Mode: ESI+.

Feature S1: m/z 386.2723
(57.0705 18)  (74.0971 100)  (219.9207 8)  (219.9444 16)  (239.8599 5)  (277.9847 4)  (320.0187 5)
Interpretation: Formula candidates: C21H40NO3S+ (52% of fragment height). The first would be C21H39NO3S as [M+H]+. Assuming C21H40NO3S+: fragments: 74.0971 C4H12N+, 57.0705 C4H9+. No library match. Retention 12.3 min.

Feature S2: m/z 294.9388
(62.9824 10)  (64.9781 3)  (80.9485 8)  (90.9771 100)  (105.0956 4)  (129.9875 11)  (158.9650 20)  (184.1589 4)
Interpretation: Likely inorganic or metal-containing ion. Retention 12.3 min.

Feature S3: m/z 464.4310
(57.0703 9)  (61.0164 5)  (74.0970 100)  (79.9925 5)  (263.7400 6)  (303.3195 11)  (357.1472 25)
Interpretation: Low-mass fragments fit 74.0970 C4H12N+, 57.0703 C4H9+. No confident formula. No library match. Retention 12.4 min.

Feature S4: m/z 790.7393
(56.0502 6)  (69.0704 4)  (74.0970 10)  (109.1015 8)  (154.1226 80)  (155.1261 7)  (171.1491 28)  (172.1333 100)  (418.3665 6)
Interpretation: Low-mass fragments fit 172.1333 C9H18NO2+, 109.1015 C8H13+, 74.0970 C4H12N+. No confident formula. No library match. Retention 12.5 min.

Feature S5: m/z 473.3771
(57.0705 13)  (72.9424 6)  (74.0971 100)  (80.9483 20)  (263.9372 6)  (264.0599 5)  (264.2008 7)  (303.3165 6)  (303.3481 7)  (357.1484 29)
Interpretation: Low-mass fragments fit 74.0971 C4H12N+, 57.0705 C4H9+. Formula candidates: C26H53N2O3S+ (35% of fragment height). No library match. Retention 12.5 min.

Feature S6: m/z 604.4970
(57.0706 40) [C4H9+]  (69.0705 5) [C5H9+]  (71.0862 28) [C5H11+]  (73.0290 21) [C3H5O2+]  (74.0971 86)  (77.0061 5) [C2H5OS+]  (80.9483 4)  (83.0860 5) [C6H11+]  (85.1017 17) [C6H13+]  (97.1012 7) [C7H13+]  (99.1172 4)  (105.0008 100) [C3H5O2S+]  (111.1172 6) [C8H15+]  (123.0112 9) [C3H7O3S+]  (217.2719 12)  (345.2093 6)
Interpretation: Best ion formula, uncertain: C34H70NO5S+. Retention 12.6 min.

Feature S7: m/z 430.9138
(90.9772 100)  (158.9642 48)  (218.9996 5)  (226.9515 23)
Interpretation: Likely salt cluster ion: C6H6O12Na7+. Retention 12.6 min.

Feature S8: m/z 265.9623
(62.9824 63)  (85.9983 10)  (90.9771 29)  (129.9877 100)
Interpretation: Likely inorganic or metal-containing ion. Retention 12.6 min.

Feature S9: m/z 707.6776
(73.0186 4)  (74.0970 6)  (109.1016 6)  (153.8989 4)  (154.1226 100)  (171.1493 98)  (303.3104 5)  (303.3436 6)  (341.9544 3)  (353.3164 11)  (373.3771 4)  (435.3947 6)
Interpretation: Low-mass fragments fit 171.1493 C9H19N2O+, 109.1016 C8H13+, 74.0970 C4H12N+. No confident formula. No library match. Retention 12.6 min.

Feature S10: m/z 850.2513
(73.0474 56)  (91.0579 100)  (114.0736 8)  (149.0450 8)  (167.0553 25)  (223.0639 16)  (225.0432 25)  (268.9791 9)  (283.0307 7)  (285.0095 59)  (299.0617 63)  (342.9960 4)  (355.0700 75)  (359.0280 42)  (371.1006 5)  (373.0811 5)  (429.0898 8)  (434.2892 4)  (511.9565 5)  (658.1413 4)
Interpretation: Likely siloxane background ion. Retention 12.7 min.

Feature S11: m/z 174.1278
(73.0291 10)  (84.0485 1)  (84.0813 2) [C5H10N+]  (96.1135 1)  (102.0917 11)  (118.0564 2)  (118.0649 7) [C8H8N+]  (130.0887 1)  (131.0733 2)  (132.0808 24) [C9H10N+]  (144.0798 1)  (145.0889 4) [C10H11N+•]  (146.0970 2) [C10H12N+]  (159.1040 9) [C11H13N+•]  (174.1276 100) [C12H16N+ (precursor)]
Interpretation: [M+H]+ of C12H15N, probably 2,2,4-Trimethyl-1,2-dihydroquinoline, CC1=CC(C)(C)Nc2ccccc21. Retention 12.7 min.
Structure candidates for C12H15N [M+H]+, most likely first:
76% 2,2,4-Trimethyl-1,2-dihydroquinoline, CC1=CC(C)(C)Nc2ccccc21
24% other

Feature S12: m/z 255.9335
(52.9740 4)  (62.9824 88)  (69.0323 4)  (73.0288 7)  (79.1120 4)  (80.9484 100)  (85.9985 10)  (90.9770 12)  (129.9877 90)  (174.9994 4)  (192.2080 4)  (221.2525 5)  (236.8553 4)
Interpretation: Likely inorganic or metal-containing ion. Retention 12.7 min.

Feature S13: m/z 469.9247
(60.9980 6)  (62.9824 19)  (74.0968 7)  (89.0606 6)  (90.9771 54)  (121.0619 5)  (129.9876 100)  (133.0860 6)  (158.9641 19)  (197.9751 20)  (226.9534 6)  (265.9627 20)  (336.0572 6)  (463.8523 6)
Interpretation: Likely inorganic or metal-containing ion. Retention 12.7 min.

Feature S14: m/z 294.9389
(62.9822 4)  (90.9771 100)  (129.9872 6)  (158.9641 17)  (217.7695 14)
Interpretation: Likely inorganic or metal-containing ion. Retention 12.7 min.

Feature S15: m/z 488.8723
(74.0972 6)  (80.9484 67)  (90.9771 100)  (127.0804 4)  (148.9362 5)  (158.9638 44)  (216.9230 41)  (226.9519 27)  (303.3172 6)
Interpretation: Likely inorganic or metal-containing ion. Retention 12.8 min.

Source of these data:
Source given for the study: environmental samples
MS platform: Q Exactive
Preparation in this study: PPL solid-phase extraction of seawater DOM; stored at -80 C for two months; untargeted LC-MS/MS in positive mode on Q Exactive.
Sample: material: seawater dissolved organic matter (PPL extract); method: LC-MS/MS positive mode, Q Exactive; setting: CTD cast seawater
Data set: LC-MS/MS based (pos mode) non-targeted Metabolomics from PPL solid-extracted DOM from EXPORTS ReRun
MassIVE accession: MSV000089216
